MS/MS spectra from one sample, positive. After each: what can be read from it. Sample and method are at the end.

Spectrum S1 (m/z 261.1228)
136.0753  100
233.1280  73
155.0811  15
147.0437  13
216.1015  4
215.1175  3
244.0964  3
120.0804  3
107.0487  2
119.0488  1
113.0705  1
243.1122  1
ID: C14H17N2O3+; most likely C14H16N2O3 as [M+H]+. No structure assigned. Retention 290 s.
Peak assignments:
- 233.1280: C13H17N2O2+
- 216.1015: C13H14NO2+
- 155.0811: C7H11N2O2+
- 147.0437: C9H7O2+
- 136.0753: C8H10NO+
Structure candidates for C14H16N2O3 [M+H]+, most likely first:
- cyclo(tyrosyl-prolyl), O=C1NC(Cc2ccc(O)cc2)C(=O)N2CCCC12: 16%
- none of these: 84%

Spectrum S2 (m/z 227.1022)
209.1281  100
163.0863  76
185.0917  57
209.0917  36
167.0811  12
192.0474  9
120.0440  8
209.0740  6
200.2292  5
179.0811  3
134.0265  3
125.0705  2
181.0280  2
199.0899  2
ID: Ion formula probably C10H15N2O4+. Retention 141 s.
Peak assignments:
- 209.0917: C10H13N2O3+
- 185.0917: C8H13N2O3+
- 167.0811: C8H11N2O2+
- 163.0863: C9H11N2O+
- 120.0440: C7H6NO+

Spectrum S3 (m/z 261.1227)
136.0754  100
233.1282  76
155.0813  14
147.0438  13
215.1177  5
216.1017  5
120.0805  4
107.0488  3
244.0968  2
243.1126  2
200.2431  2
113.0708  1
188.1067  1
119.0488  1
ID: C14H17N2O3+; most likely C14H16N2O3 as [M+H]+. No structure assigned. Retention 390 s.
Peak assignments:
- 233.1282: C13H17N2O2+
- 216.1017: C13H14NO2+
- 215.1177: C13H15N2O+
- 155.0813: C7H11N2O2+
- 147.0438: C9H7O2+
- 136.0754: C8H10NO+
- 120.0805: C8H10N+
Structure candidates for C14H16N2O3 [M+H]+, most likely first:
- cyclo(tyrosyl-prolyl), O=C1NC(Cc2ccc(O)cc2)C(=O)N2CCCC12: 16%
- none of these: 84%

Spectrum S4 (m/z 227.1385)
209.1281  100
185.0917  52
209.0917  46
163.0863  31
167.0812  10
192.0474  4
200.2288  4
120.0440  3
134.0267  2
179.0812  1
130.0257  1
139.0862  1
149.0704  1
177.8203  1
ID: Ion formula probably C11H19N2O3+. Retention 149 s.
Peak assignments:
- 209.1281: C11H17N2O2+
- 185.0917: C8H13N2O3+
- 167.0812: C8H11N2O2+
- 163.0863: C9H11N2O+

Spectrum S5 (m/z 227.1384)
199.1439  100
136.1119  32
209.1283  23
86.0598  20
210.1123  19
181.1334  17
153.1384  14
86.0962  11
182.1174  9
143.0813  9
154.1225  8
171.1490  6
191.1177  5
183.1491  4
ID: C11H19N2O3+; most likely C11H18N2O3 as [M+H]+. No structure assigned. Retention 417 s.
Peak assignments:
- 210.1123: C11H16NO3+
- 209.1283: C11H17N2O2+
- 199.1439: C10H19N2O2+
- 191.1177: C11H15N2O+
- 182.1174: C10H16NO2+
- 181.1334: C10H17N2O+
- 171.1490: C9H19N2O+
- 154.1225: C9H16NO+
- 153.1384: C9H17N2+
- 143.0813: C6H11N2O2+
- 136.1119: C9H14N+
- 86.0962: C5H12N+
- 86.0598: C4H8NO+

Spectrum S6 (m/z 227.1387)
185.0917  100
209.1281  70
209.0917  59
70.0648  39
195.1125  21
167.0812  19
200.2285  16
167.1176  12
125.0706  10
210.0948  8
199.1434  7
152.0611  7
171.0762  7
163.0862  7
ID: Ion formula probably C11H19N2O3+. Retention 83 s.
Peak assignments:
- 209.1281: C11H17N2O2+
- 199.1434: C10H19N2O2+
- 195.1125: C10H15N2O2+
- 185.0917: C8H13N2O3+
- 171.0762: C7H11N2O3+
- 167.1176: C9H15N2O+
- 167.0812: C8H11N2O2+
- 163.0862: C9H11N2O+
- 125.0706: C6H9N2O+
- 70.0648: C4H8N+

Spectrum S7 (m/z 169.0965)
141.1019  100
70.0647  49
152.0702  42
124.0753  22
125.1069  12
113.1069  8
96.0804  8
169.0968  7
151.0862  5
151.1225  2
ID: [M+H]+ of C8H12N2O2; best candidate, uncertain: Cyclo(-Ala-Pro), CC1N=C(O)C2CCCN2C1=O. Retention 45 s.
Peak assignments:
- 169.0968: C8H13N2O2+ precursor
- 152.0702: C8H10NO2+
- 151.0862: C8H11N2O+
- 141.1019: C7H13N2O+
- 125.1069: C7H13N2+
- 124.0753: C7H10NO+
- 113.1069: C6H13N2+
- 96.0804: C6H10N+
- 70.0647: C4H8N+
Structure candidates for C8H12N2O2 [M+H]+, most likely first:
- Cyclo(-Ala-Pro), CC1N=C(O)C2CCCN2C1=O: 60%
- none of these: 40%

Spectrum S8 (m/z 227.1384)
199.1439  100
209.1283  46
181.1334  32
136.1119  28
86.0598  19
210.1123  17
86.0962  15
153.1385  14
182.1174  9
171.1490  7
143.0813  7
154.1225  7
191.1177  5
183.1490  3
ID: C11H19N2O3+; most likely C11H18N2O3 as [M+H]+. No structure assigned. Retention 388 s.
Peak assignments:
- 210.1123: C11H16NO3+
- 209.1283: C11H17N2O2+
- 199.1439: C10H19N2O2+
- 191.1177: C11H15N2O+
- 182.1174: C10H16NO2+
- 181.1334: C10H17N2O+
- 171.1490: C9H19N2O+
- 154.1225: C9H16NO+
- 153.1385: C9H17N2+
- 143.0813: C6H11N2O2+
- 136.1119: C9H14N+
- 86.0962: C5H12N+
- 86.0598: C4H8NO+

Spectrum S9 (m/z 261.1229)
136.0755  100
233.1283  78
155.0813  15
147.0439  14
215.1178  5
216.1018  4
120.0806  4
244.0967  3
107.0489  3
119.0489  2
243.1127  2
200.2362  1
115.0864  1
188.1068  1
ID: C14H17N2O3+; most likely C14H16N2O3 as [M+H]+. No structure assigned. Retention 346 s.
Peak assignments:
- 233.1283: C13H17N2O2+
- 216.1018: C13H14NO2+
- 215.1178: C13H15N2O+
- 155.0813: C7H11N2O2+
- 147.0439: C9H7O2+
- 136.0755: C8H10NO+
- 120.0806: C8H10N+
Structure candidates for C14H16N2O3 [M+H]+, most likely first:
- cyclo(tyrosyl-prolyl), O=C1NC(Cc2ccc(O)cc2)C(=O)N2CCCC12: 16%
- none of these: 84%

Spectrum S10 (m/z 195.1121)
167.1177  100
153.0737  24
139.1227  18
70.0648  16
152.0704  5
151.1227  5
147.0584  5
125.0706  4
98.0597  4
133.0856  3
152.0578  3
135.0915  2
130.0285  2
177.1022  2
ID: Tentatively O=C1C2CCCN2C(=O)C2CCCN12 or a related isomer (C10H14N2O2, [M+H]+). Likely class: Carboxylic acids and derivatives. Retention 119 s.
Peak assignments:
- 167.1177: C9H15N2O+
- 152.0704: C8H10NO2+
- 151.1227: C9H15N2+
- 139.1227: C8H15N2+
- 125.0706: C6H9N2O+
- 70.0648: C4H8N+
Structure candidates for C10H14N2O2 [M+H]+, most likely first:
- O=C1C2CCCN2C(=O)C2CCCN12: 50%
- C=CCC1NC(=O)C2CCCN2C1=O: 4%
- CC(C)=C1NC(=O)C2CCCN2C1=O (in silico): 3%
- none of these: 43%

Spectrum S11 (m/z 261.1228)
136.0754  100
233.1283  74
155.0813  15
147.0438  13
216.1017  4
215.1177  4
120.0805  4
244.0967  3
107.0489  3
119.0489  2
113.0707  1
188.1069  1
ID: C14H17N2O3+; most likely C14H16N2O3 as [M+H]+. No structure assigned. Retention 238 s.
Peak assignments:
- 233.1283: C13H17N2O2+
- 216.1017: C13H14NO2+
- 215.1177: C13H15N2O+
- 155.0813: C7H11N2O2+
- 147.0438: C9H7O2+
- 136.0754: C8H10NO+
Structure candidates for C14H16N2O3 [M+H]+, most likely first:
- cyclo(tyrosyl-prolyl), O=C1NC(Cc2ccc(O)cc2)C(=O)N2CCCC12: 16%
- none of these: 84%

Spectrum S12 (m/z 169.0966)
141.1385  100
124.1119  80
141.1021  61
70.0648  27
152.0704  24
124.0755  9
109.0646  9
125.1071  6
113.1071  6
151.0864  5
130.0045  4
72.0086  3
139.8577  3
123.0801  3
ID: C8H13N2O2+; most likely C8H12N2O2 as [M+H]+. No structure assigned. Much of the strong signal is not assigned to this ion. Retention 390 s.

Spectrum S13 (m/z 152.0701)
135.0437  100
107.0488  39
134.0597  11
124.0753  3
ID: C8H10NO2+; most likely C8H9NO2 as [M+H]+. No structure assigned. Retention 181 s.
Peak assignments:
- 135.0437: C8H7O2+
- 134.0597: C8H8NO+
- 107.0488: C7H7O+
Structure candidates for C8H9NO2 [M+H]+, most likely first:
- 4-(Aminomethyl)benzoic acid, NCc1ccc(C(=O)O)cc1: 30%
- none of these: 70%

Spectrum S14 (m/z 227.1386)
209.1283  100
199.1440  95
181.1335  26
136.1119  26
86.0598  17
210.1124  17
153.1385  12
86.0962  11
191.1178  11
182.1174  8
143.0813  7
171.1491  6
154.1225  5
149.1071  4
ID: C11H19N2O3+; most likely C11H18N2O3 as [M+H]+. No structure assigned. Retention 347 s.
Peak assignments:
- 210.1124: C11H16NO3+
- 209.1283: C11H17N2O2+
- 199.1440: C10H19N2O2+
- 191.1178: C11H15N2O+
- 182.1174: C10H16NO2+
- 181.1335: C10H17N2O+
- 171.1491: C9H19N2O+
- 154.1225: C9H16NO+
- 153.1385: C9H17N2+
- 149.1071: C9H13N2+
- 143.0813: C6H11N2O2+
- 136.1119: C9H14N+
- 86.0962: C5H12N+
- 86.0598: C4H8NO+

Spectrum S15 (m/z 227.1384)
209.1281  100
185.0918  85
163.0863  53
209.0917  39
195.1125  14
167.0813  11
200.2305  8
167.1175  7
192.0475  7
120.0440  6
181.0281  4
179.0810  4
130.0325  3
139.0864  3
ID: Ion formula probably C11H19N2O3+. Retention 124 s.
Peak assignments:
- 209.1281: C11H17N2O2+
- 195.1125: C10H15N2O2+
- 185.0918: C8H13N2O3+
- 167.1175: C9H15N2O+
- 167.0813: C8H11N2O2+
- 163.0863: C9H11N2O+
- 120.0440: C7H6NO+

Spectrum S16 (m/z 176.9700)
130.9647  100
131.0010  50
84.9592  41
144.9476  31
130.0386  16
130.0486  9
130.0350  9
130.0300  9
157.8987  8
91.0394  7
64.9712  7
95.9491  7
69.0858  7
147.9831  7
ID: Likely inorganic or metal-containing ion. Retention 10 s.

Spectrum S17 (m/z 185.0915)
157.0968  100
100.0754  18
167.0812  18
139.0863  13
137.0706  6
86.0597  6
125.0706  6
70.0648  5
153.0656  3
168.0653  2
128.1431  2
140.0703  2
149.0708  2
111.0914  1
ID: C8H13N2O3+; most likely C8H12N2O3 as [M+H]+. No structure assigned. Retention 66 s.
Peak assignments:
- 167.0812: C8H11N2O2+
- 157.0968: C7H13N2O2+
- 139.0863: C7H11N2O+
- 137.0706: C7H9N2O+
- 125.0706: C6H9N2O+
- 100.0754: C5H10NO+
- 86.0597: C4H8NO+
- 70.0648: C4H8N+
Structure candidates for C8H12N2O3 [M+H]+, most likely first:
- O=C1NC(CO)C(=O)N2CCCC12: 38%
- O=C1C(CO)NC(=O)N2CCCC12: 4%
- S,R,R-cyclo(Ala, OHPro), CC1N=C(O)C2CC(O)CN2C1=O: 3%
- none of these: 55%

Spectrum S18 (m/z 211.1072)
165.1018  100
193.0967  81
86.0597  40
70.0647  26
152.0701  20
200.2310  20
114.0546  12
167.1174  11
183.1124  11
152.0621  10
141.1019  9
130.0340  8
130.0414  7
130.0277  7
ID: C10H15N2O3+; most likely C10H14N2O3 as [M+H]+. No structure assigned. Retention 87 s.
Peak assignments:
- 193.0967: C10H13N2O2+
- 183.1124: C9H15N2O2+
- 167.1174: C9H15N2O+
- 165.1018: C9H13N2O+
- 152.0701: C8H10NO2+
- 141.1019: C7H13N2O+
- 114.0546: C5H8NO2+
- 86.0597: C4H8NO+
- 70.0647: C4H8N+
Structure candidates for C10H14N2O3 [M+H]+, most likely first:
- Cyclic-Pro-hyp, O=C1C2CC(O)CN2C(=O)C2CCCN12: 15%
- Pelopurin A, O=C1C2CCCN2C(=O)C2(O)CCCN12: 8%
- O=C1C2C(O)CCN2C(=O)C2CCCN12 (in silico): 3%
- none of these: 74%

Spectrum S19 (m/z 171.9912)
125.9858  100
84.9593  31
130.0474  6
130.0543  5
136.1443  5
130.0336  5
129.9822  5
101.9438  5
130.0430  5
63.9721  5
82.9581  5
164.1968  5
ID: Likely inorganic or metal-containing ion. Retention 37 s.

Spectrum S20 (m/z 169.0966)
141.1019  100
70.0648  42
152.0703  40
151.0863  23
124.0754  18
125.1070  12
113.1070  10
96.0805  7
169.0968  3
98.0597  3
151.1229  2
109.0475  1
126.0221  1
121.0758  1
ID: [M+H]+ of C8H12N2O2; best candidate, uncertain: Cyclo(-Ala-Pro), CC1N=C(O)C2CCCN2C1=O. Retention 118 s.
Peak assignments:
- 169.0968: C8H13N2O2+ precursor
- 152.0703: C8H10NO2+
- 151.0863: C8H11N2O+
- 141.1019: C7H13N2O+
- 125.1070: C7H13N2+
- 124.0754: C7H10NO+
- 113.1070: C6H13N2+
- 96.0805: C6H10N+
- 70.0648: C4H8N+
Structure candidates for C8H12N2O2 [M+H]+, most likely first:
- Cyclo(-Ala-Pro), CC1N=C(O)C2CCCN2C1=O: 60%
- none of these: 40%

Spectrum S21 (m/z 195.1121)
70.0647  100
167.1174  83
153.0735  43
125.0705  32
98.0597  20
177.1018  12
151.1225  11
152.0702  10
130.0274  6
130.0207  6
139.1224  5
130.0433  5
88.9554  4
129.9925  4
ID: Tentatively O=C1C2CCCN2C(=O)C2CCCN12 or a related isomer (C10H14N2O2, [M+H]+). Likely class: Carboxylic acids and derivatives. Retention 160 s.
Peak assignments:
- 177.1018: C10H13N2O+
- 167.1174: C9H15N2O+
- 152.0702: C8H10NO2+
- 151.1225: C9H15N2+
- 139.1224: C8H15N2+
- 125.0705: C6H9N2O+
- 98.0597: C5H8NO+
- 70.0647: C4H8N+
Structure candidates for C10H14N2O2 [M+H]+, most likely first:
- O=C1C2CCCN2C(=O)C2CCCN12: 51%
- C=CCC1NC(=O)C2CCCN2C1=O: 4%
- CC(C)=C1NC(=O)C2CCCN2C1=O (in silico): 3%
- none of these: 42%

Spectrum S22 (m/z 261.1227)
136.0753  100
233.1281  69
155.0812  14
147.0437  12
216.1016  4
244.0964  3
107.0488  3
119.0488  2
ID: C14H17N2O3+; most likely C14H16N2O3 as [M+H]+. No structure assigned. Retention 215 s.
Peak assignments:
- 233.1281: C13H17N2O2+
- 155.0812: C7H11N2O2+
- 147.0437: C9H7O2+
- 136.0753: C8H10NO+
Structure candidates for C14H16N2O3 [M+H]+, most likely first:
- cyclo(tyrosyl-prolyl), O=C1NC(Cc2ccc(O)cc2)C(=O)N2CCCC12: 16%
- none of these: 84%

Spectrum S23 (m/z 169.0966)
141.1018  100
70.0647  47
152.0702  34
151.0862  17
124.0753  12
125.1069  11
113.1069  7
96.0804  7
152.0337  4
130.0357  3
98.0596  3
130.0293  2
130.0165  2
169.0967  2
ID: [M+H]+ of C8H12N2O2; best candidate, uncertain: Cyclo(-Ala-Pro), CC1N=C(O)C2CCCN2C1=O. Retention 180 s.
Peak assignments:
- 169.0967: C8H13N2O2+ precursor
- 152.0702: C8H10NO2+
- 151.0862: C8H11N2O+
- 141.1018: C7H13N2O+
- 125.1069: C7H13N2+
- 124.0753: C7H10NO+
- 113.1069: C6H13N2+
- 96.0804: C6H10N+
- 70.0647: C4H8N+
Structure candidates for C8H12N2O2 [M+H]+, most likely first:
- Cyclo(-Ala-Pro), CC1N=C(O)C2CCCN2C1=O: 60%
- none of these: 40%

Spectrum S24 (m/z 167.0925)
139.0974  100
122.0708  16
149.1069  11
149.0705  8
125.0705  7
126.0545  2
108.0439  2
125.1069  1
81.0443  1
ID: [M+H]+ of C7H10N4O; best candidate, uncertain: 4-amino-5-formamidomethyl-2-methylpyrimidine, Cc1ncc(CNC=O)c(N)n1. Retention 42 s.
Peak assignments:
- 139.0974: C6H11N4+
- 125.0705: C6H9N2O+
- 122.0708: C6H8N3+
Structure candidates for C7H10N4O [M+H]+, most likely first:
- 4-amino-5-formamidomethyl-2-methylpyrimidine, Cc1ncc(CNC=O)c(N)n1: 61%
- none of these: 39%

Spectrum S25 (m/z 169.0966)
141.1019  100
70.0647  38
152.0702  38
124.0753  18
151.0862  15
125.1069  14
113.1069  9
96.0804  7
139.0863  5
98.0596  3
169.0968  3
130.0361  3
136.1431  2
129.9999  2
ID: [M+H]+ of C8H12N2O2; best candidate, uncertain: Cyclo(-Ala-Pro), CC1N=C(O)C2CCCN2C1=O. Retention 160 s.
Peak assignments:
- 169.0968: C8H13N2O2+ precursor
- 152.0702: C8H10NO2+
- 151.0862: C8H11N2O+
- 141.1019: C7H13N2O+
- 139.0863: C7H11N2O+
- 125.1069: C7H13N2+
- 124.0753: C7H10NO+
- 113.1069: C6H13N2+
- 96.0804: C6H10N+
- 70.0647: C4H8N+
Structure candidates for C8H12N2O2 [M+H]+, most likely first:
- Cyclo(-Ala-Pro), CC1N=C(O)C2CCCN2C1=O: 60%
- none of these: 40%

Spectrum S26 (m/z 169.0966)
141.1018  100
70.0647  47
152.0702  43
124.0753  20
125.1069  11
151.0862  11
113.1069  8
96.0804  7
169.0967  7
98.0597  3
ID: [M+H]+ of C8H12N2O2; best candidate, uncertain: Cyclo(-Ala-Pro), CC1N=C(O)C2CCCN2C1=O. Retention 65 s.
Peak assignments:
- 169.0967: C8H13N2O2+ precursor
- 152.0702: C8H10NO2+
- 151.0862: C8H11N2O+
- 141.1018: C7H13N2O+
- 125.1069: C7H13N2+
- 124.0753: C7H10NO+
- 113.1069: C6H13N2+
- 96.0804: C6H10N+
- 70.0647: C4H8N+
Structure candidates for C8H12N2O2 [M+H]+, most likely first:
- Cyclo(-Ala-Pro), CC1N=C(O)C2CCCN2C1=O: 60%
- none of these: 40%

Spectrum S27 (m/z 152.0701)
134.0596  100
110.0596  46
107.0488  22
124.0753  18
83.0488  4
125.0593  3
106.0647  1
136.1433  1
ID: The ion is C8H10NO2+. Retention 120 s.
Peak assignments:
- 134.0596: C8H8NO+
- 124.0753: C7H10NO+
- 110.0596: C6H8NO+
- 107.0488: C7H7O+
Structure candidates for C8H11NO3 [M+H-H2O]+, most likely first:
- pyridoxine, Cc1ncc(CO)c(CO)c1O: 30%
- none of these: 70%

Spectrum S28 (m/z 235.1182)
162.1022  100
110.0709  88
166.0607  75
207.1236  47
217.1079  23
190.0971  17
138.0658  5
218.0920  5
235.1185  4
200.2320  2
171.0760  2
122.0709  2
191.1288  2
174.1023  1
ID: [M+H]+ of C11H14N4O2; best candidate, uncertain: Cyclo(his-pro), O=C1C(Cc2cnc[nH]2)N=C(O)C2CCCN12. Likely class: Carboxylic acids and derivatives. Retention 45 s.
Peak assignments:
- 235.1185: C11H15N4O2+ precursor
- 218.0920: C11H12N3O2+
- 217.1079: C11H13N4O+
- 207.1236: C10H15N4O+
- 190.0971: C10H12N3O+
- 166.0607: C7H8N3O2+
- 162.1022: C9H12N3+
- 138.0658: C6H8N3O+
- 110.0709: C5H8N3+
Structure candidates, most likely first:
- Cyclo(his-pro), O=C1C(Cc2cnc[nH]2)N=C(O)C2CCCN12 as [M+H]+: 58%
- Pro-His, O=C(O)C(Cc1cnc[nH]1)NC(=O)C1CCCN1 as [M+H-H2O]+: 5%
- none of these: 37%

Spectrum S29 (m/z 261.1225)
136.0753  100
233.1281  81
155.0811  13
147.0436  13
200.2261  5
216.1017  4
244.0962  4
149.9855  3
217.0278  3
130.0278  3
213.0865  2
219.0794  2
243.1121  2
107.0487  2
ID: C14H17N2O3+; most likely C14H16N2O3 as [M+H]+. No structure assigned. Retention 161 s.
Peak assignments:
- 233.1281: C13H17N2O2+
- 216.1017: C13H14NO2+
- 155.0811: C7H11N2O2+
- 147.0436: C9H7O2+
- 136.0753: C8H10NO+
Structure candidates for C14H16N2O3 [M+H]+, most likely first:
- cyclo(tyrosyl-prolyl), O=C1NC(Cc2ccc(O)cc2)C(=O)N2CCCC12: 15%
- none of these: 85%

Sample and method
Source: Streptomyces tendae
Acquired on: LTQ Orbitrap XL
Strain: VITAKN
Method: LTQ Orbitrap XL
Extract: ethyl acetate
Genome: PRJNA600621
Material: culture supernatant extract
Medium: AM3 medium with 3% sea salt
Data set: Streptomyces tendae VITAKN with quorum sensing inhibitory activity
